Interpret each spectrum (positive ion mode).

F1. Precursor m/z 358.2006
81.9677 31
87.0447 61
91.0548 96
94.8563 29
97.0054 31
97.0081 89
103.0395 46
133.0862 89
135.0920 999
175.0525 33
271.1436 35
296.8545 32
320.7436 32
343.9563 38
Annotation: Best ion formula, uncertain: C21H28NO4+. A better scan would help confirm this. The spectrum may be mixed. RT = 60 s CE 27.5.

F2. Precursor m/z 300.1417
58.0660 25 C3H8N+
69.0706 20 C5H9+
81.0705 22 C6H9+
89.0604 289 C4H9O2+
91.0548 22 C7H7+
95.0863 23 C7H11+
97.0079 34
105.0339 24 C7H5O+
114.0553 60 C5H8NO2+
130.0868 21 C6H12NO2+
133.0862 293 C6H13O3+
144.0658 83 C6H10NO3+
149.1173 44 C7H17O3+
159.0823 37
177.1124 77 C8H17O4+
196.0581 21 C7H11NNaO4+
218.1389 277 C10H20NO4+
224.0891 19 C9H15NNaO4+
240.0844 68 C9H15NNaO5+
283.1752 130
283.2631 95
300.1419 999 precursor
Annotation: Best ion formula, uncertain: C12H23NNaO6+. Another ion of the same compound would help confirm this. The spectrum may be mixed. RT = 55 s CE 27.5.

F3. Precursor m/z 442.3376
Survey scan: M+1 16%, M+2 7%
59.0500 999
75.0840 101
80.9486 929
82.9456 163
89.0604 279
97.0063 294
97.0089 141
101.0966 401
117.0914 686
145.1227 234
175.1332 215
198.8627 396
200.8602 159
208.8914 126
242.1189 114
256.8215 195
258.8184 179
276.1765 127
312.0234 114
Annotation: Tentatively PPG (7), CC(O)COC(C)COC(C)COC(C)COC(C)COC(C)COC(C)CO (C21H44O8, [M+NH4]+). RT = 59 s CE 27.5.

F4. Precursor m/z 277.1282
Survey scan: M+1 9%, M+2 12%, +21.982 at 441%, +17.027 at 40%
80.9485 150
82.9456 131
90.9774 25
97.0079 45
105.0188 32
129.0184 74 C5H5O4+
133.0498 54 C5H9O4+
157.0136 21
157.0498 999 C7H9O4+
185.0447 27
217.1073 73 C10H17O5+
259.1690 25
Annotation: Likely Triethyl citrate, CCOC(=O)CC(O)(CC(=O)OCC)C(=O)OCC (C12H20O7, [M+H]+). Likely class: Carboxylic acids and derivatives. RT = 56 s CE 27.5.
Ranked candidates for C12H20O7 [M+H]+: Triethyl citrate, CCOC(=O)CC(O)(CC(=O)OCC)C(=O)OCC (87%); none of these (13%)

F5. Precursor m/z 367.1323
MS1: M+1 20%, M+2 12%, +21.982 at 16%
57.0343 42 C3H5O+
58.0660 33
59.0500 436 C3H7O+
70.0658 37
80.9486 46
90.0556 253 C3H8NO2+
91.0549 46 C7H7+
97.0064 98
101.0967 78 C6H13O+
114.0376 80 C5H8NS+
116.0711 105 C5H10NO2+
117.0916 133 C6H13O2+
160.0429 999 C6H10NO2S+
176.0706 44 C10H10NO2+
203.0817 43 C11H11N2O2+
208.0972 38
217.0644 341
220.0431 148 C11H10NO2S+
234.0587 72 C12H12NO2S+
317.0965 43 C16H17N2O3S+
335.1062 142 C16H19N2O4S+
349.1637 42
Annotation: Tentatively COC(=O)C(NC(=O)Cc1ccccc1)C1NC(C(=O)O)C(C)(C)S1 (C17H22N2O5S, [M+H]+). RT = 54 s CE 27.5.
Ranked candidates for C17H22N2O5S [M+H]+: COC(=O)C(NC(=O)Cc1ccccc1)C1NC(C(=O)O)C(C)(C)S1 (62%); none of these (38%)

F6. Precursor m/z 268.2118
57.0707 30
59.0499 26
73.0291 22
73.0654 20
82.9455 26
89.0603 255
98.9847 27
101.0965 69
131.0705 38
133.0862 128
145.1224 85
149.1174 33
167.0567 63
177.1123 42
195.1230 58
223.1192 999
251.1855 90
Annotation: Ion formula C12H30NO5+; adduct and structure open. Much of the strong signal is not assigned to this ion. The spectrum may be mixed. RT = 56 s CE 27.5.

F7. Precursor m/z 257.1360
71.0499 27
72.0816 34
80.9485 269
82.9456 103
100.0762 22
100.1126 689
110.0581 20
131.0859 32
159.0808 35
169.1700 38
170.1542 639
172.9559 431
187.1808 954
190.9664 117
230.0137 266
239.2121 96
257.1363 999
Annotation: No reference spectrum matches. Formula: undetermined. Low-mass fragments fit 100.1126 C6H14N+. The spectrum may be mixed. RT = 54 s CE 27.5.

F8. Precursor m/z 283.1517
57.0707 24 C4H9+
69.0706 29 C5H9+
71.0500 15 C4H7O+
81.0705 41 C6H9+
83.0862 20 C6H11+
85.0654 20 C5H9O+
89.0604 196 C4H9O2+
95.0861 56 C7H11+
97.0079 26
109.1018 33 C8H13+
121.1017 18 C9H13+
123.1172 29 C9H15+
133.0862 95 C6H13O3+
135.1169 17 C10H15+
149.1176 35 C7H17O3+
164.9208 26
179.1050 16 C9H16NaO2+
225.1102 33 C10H18NaO4+
247.2426 16
251.1812 36
265.1414 128 C13H22NaO4+
283.1521 999 precursor
Annotation: Best ion formula, uncertain: C13H24NaO5+. A better scan would help confirm this. The spectrum may be mixed. RT = 54 s CE 27.5.

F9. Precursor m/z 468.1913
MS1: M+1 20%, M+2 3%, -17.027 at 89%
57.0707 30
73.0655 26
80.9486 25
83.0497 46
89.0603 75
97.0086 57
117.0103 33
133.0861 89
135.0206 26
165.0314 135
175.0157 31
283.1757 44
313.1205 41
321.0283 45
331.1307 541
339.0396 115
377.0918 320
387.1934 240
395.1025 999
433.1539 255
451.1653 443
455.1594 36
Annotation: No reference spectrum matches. Formula: undetermined. Losses from the precursor: NH3 to 451.1653, H2O + NH3 to 433.1539. Low-mass fragments fit 133.0861 C6H13O3+, 89.0603 C4H9O2+. RT = 55 s CE 27.5.

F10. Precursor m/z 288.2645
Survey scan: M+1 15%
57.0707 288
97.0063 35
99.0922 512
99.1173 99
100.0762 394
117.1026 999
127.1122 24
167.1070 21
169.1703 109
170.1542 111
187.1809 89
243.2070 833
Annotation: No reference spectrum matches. Candidate ion formulas, none certain: C15H34N3O2+ (73% of fragment height). The first would be C15H33N3O2 as [M+H]+. Assuming C15H34N3O2+: peaks explained: 243.2070 C13H27N2O2+, 187.1809 C10H23N2O+, 170.1542 C10H20NO+, 169.1703 C10H21N2+, 117.1026 C5H13N2O+, 100.0762 C5H10NO+, 99.1173 C7H15+, 99.0922 C5H11N2+, 57.0707 C4H9+. Losses from the precursor: C2H7N to 243.2070. RT = 58 s CE 27.5.

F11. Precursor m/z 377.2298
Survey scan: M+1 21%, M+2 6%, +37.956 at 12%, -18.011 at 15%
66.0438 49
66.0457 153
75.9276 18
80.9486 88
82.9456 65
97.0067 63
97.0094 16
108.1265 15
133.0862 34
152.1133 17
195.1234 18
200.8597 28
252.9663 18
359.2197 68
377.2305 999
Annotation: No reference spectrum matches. Formula: undetermined. Losses from the precursor: H2O to 359.2197. Low-mass fragments fit 133.0862 C6H13O3+. Possible markers: 133.0862 (polyethylene glycol unit). RT = 60 s CE 27.5.

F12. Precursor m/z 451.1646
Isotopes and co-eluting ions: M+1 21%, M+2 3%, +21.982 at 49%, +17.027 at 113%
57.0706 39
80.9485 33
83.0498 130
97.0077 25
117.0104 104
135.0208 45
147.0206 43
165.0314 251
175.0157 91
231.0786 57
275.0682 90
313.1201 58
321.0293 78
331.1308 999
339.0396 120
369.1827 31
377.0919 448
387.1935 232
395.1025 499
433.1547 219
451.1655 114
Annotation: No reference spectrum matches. Candidate ion formulas, none certain: C19H33O8P2+ (93% of fragment height). The first would be C19H32O8P2 as [M+H]+. Assuming C19H33O8P2+: peaks explained: 433.1547 C19H31O7P2+, 395.1025 C15H25O8P2+, 377.0919 C15H23O7P2+, 339.0396 C11H17O8P2+, 321.0293 C11H15O7P2+, 313.1201 C15H22O5P+, 231.0786 C10H16O4P+, 175.0157 C6H8O4P+, 165.0314 C5H10O4P+, 147.0206 C5H8O3P+, 135.0208 C4H8O3P+, 83.0498 C5H7O+. Losses from the precursor: H2O to 433.1547, C4H8 to 395.1025. RT = 55 s CE 27.5.

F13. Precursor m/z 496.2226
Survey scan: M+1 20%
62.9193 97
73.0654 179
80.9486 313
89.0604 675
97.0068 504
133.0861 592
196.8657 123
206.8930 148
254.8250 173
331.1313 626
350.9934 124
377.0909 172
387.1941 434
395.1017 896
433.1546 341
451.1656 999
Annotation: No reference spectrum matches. Formula: undetermined. Losses from the precursor: C2H7N to 451.1656. Low-mass fragments fit 133.0861 C6H13O3+, 89.0604 C4H9O2+. Possible markers: 133.0861 (polyethylene glycol unit), 89.0604 (polyethylene glycol unit). RT = 59 s CE 27.5.

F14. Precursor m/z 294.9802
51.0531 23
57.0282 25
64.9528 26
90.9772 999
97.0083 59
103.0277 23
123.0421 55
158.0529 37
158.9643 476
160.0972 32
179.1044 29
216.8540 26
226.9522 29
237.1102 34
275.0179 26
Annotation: Reads as inorganic or metal-containing ion. The spectrum may be mixed. RT = 56 s CE 27.5.

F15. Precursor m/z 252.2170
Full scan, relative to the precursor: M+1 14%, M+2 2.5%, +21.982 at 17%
59.0500 876 C3H7O+
60.0533 212
69.0706 143 C5H9+
73.0292 155 C3H5O2+
73.0655 306 C4H9O+
80.9484 151
89.0604 480 C4H9O2+
97.0073 441
101.0603 999 C5H9O2+
101.0965 449 C6H13O+
102.0998 131
117.0914 133 C6H13O2+
118.0946 155
131.0492 142
133.0651 500
133.0863 127 C6H13O3+
135.8410 134
151.0970 143 C6H15O4+
152.0164 126
192.1083 201
207.1595 170 C10H23O4+
234.1488 142
Annotation: Ion C12H30NO4+, likely [M+NH4]+ of C12H26O4; structure open. Likely class: Organooxygen compounds. A better scan would help confirm this. RT = 56 s CE 27.5.

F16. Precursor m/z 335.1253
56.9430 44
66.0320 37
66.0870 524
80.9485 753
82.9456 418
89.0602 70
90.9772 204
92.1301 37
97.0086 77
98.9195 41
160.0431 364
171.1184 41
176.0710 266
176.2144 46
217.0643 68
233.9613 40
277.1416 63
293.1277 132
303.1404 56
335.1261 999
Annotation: Ion formula C19H20NaO4+; adduct and structure open. Another ion of the same compound would help confirm this. Much of the strong signal is not assigned to this ion. The spectrum may be mixed. RT = 54 s CE 27.5.

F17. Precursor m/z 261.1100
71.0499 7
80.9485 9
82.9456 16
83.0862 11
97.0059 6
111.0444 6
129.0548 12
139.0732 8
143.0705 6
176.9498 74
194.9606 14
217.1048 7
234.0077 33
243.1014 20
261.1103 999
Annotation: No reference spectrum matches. Formula: undetermined. Low-mass fragments fit 143.0705 C7H11O3+, 129.0548 C6H9O3+, 111.0444 C6H7O2+. The spectrum may be mixed. RT = 56 s CE 27.5.

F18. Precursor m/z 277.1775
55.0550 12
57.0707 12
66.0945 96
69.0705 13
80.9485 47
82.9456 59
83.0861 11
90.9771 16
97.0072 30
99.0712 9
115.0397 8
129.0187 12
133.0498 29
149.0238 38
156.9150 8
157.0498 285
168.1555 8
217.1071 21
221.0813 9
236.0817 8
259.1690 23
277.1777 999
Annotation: Ion formula C15H26NaO3+; adduct and structure open. Another ion of the same compound would help confirm this. The spectrum may be mixed. RT = 61 s CE 27.5.

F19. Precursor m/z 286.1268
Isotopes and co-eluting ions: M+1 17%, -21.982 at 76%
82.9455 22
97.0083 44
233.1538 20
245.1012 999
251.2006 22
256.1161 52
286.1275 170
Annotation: Best ion formula, uncertain: C11H21NNaO6+. Another ion of the same compound would help confirm this. RT = 55 s CE 27.5.

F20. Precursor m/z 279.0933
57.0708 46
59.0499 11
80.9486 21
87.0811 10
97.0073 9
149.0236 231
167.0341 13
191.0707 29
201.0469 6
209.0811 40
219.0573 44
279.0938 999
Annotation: Best ion formula, uncertain: C18H16OP+. The spectrum may be mixed. RT = 59 s CE 27.5.

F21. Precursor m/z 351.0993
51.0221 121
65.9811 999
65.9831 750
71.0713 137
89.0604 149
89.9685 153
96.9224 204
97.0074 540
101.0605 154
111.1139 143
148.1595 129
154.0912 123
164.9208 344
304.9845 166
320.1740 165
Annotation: Best ion formula, uncertain: C19H20KO4+. Another ion of the same compound would help confirm this. The spectrum may be mixed. RT = 59 s CE 27.5.

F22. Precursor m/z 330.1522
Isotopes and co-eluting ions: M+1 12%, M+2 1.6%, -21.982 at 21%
65.9749 139
88.1127 119 C5H14N+
97.0056 22
97.0085 25
98.9846 41
114.0554 249 C5H8NO2+
132.0657 20
144.0657 269 C6H10NO3+
160.0971 46 C7H14NO3+
215.0833 27
218.1390 999 C10H20NO4+
330.1523 133 precursor
Annotation: Best ion formula, uncertain: C13H25NNaO7+. Another ion of the same compound would help confirm this. RT = 58 s CE 27.5.

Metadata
Source: Homo sapiens
Mass spectrometer: Thermo Q Exactive Orbitrap
This injection: extract: ACN phase; material: Adipocyte spheroids; time: day 6; strain: TERT-hWA; method: ACN phase; reversed phase C18; positive mode; treatment: adipogenic differentiation cocktail
Title: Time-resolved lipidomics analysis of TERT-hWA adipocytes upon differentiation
